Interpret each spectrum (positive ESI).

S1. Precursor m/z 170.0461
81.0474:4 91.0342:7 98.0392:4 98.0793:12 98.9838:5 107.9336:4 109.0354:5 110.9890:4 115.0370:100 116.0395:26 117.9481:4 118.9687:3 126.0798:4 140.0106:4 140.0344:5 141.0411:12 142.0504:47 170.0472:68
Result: Precursor loses CO to 142.0504. Fragments with one fitting formula: 142.0504 C6H8NO3+, 140.0344 C6H6NO3+. RT = 115 s

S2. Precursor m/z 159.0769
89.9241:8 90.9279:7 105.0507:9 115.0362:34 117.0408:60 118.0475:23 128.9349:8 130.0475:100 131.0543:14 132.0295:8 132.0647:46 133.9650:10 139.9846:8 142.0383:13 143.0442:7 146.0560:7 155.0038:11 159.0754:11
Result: Fragments with one fitting formula: 143.0442 C5H7N2O3+, 132.0647 C5H10NO3+. RT = 112 s

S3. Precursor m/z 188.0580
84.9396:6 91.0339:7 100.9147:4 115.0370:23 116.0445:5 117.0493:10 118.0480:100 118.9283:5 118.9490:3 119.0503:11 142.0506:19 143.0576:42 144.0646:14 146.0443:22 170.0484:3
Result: Tentative composition C8H6N5O+. May be an in-source fragment. Some main peaks are unassigned, so the spectrum may be mixed. RT = 111 s

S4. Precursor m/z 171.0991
79.0336:4 84.9396:20 86.0802:11 96.9919:7 98.0753:13 100.0572:4 115.0373:100 [C3H8NaO3+] 116.0388:13 122.0004:8 127.9965:4 130.0764:4 133.9647:5 141.0401:6 142.0493:17 143.0535:5 147.0378:4 150.9614:4 169.0612:6
Result: Tentative composition C7H16NaO3+. Estimated probability 0.75. RT = 120 s.
Structure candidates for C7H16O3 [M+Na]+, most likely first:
3-[(2-methylpropan-2-yl)oxy]propane-1,2-diol, CC(C)(C)OCC(O)CO, p=29%
2-[(2-methylpropan-2-yl)oxy]propane-1,3-diol, CC(C)(C)OC(CO)CO, p=6%
none of these, p=65%

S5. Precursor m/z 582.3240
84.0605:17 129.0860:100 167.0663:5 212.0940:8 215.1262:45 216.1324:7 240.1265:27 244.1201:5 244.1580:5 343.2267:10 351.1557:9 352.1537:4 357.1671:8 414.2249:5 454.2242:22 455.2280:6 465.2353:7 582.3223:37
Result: The ion is C26H44N7O8+. A better scan would help confirm this. RT = 105 s

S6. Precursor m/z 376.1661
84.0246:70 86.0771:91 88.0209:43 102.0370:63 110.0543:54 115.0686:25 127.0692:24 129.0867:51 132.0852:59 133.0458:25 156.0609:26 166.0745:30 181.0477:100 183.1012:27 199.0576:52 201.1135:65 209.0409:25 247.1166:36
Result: Tentative composition C19H23FN3O4+. A better scan would help confirm this. RT = 106 s

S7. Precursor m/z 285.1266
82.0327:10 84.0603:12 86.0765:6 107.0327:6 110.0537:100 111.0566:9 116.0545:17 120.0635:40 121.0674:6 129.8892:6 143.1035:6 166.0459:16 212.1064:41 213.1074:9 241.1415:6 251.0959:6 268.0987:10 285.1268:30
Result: No annotation. RT = 108 s

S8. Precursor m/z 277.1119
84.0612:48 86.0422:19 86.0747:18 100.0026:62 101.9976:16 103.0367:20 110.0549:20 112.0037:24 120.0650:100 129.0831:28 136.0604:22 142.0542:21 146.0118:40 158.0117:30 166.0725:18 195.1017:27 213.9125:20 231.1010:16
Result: Fragments with one fitting formula: 120.0650 C4H10NO3+, 100.0026 C3H2NO3+. RT = 121 s

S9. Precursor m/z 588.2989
174.0718:7 185.0428:8 187.0953:55 188.0571:13 [C8H6N5O+] 189.0613:7 [C5H9N4O4+] 198.0754:8 [C9H12NO4+] 202.0693:67 203.0758:7 259.0947:9 [C11H11N6O2+] 268.0821:25 275.1288:12 285.1111:100 286.1106:11 303.1232:50 304.1216:7 322.1374:7 367.1633:7 384.1796:8
Result: Tentative composition C24H42N7O10+. A better scan would help confirm this. Estimated probability 0.76. RT = 115 s

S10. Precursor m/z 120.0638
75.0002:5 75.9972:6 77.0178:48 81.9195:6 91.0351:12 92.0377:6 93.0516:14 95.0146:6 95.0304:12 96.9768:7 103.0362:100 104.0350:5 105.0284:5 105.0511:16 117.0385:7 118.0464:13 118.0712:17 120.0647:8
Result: Precursor loses NH3 to 103.0362. RT = 105 s

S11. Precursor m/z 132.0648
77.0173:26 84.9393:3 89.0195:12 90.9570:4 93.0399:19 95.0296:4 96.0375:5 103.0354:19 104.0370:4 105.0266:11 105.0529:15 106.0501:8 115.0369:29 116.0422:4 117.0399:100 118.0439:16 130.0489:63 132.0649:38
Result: Tentative composition C5H10NO3+. May be an in-source fragment. Some main peaks are unassigned, so the spectrum may be mixed. RT = 113 s

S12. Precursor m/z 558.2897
86.0415:35 130.0363:12 147.0606:23 155.0675:14 171.0631:100 188.0569:31 [C8H6N5O+] 188.0847:14 199.0628:18 [C12H9NO2+•] 203.0886:15 231.0880:13 [C11H11N4O2+] 247.1014:29 256.1532:20 260.1515:16 [C13H18N5O+] 269.1231:16 284.1542:16 383.1499:12 417.1725:32 [C15H25N6O8+] 430.2243:19 [C13H32N7O9+]
Result: Ion C23H40N7O9+, likely [M+H]+ of C23H39N7O9; structure open. A better scan would help confirm this. Estimated probability 0.82. RT = 120 s

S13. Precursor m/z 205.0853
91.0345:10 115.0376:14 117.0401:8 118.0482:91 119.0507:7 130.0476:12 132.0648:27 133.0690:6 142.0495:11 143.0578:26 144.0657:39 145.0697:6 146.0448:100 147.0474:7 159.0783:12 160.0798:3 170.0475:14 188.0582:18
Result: Precursor loses NH3 to 188.0582, H2O + NH3 to 170.0475. RT = 111 s

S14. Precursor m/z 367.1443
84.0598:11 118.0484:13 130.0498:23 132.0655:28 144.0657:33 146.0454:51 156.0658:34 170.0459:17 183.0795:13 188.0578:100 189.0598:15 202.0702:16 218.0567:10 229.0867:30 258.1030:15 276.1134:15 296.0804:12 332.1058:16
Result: Candidate ion formulas, none certain: C16H23N4O4S+ (score 0.24, explains 93%). Precursor loses H2O + NH3 to 332.1058. Fragments with one fitting formula: 156.0658 C7H10NO3+, 144.0657 C6H10NO3+, 132.0655 C5H10NO3+, 130.0498 C5H8NO3+. RT = 107 s

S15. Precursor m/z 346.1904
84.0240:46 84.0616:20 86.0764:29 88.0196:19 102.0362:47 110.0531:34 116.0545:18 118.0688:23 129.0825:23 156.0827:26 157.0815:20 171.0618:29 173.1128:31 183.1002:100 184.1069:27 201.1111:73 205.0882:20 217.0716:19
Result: Not annotated. RT = 114 s

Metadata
Acquired on: maXis
Preparation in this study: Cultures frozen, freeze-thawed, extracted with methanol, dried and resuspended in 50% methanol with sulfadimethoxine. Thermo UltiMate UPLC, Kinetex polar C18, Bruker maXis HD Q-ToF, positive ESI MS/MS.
Time: 72 h anaerobic incubation
Strain: Fusobacterium sp. CM22
Method: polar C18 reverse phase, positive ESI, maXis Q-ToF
Run type: medium control
Extract: methanol
Medium: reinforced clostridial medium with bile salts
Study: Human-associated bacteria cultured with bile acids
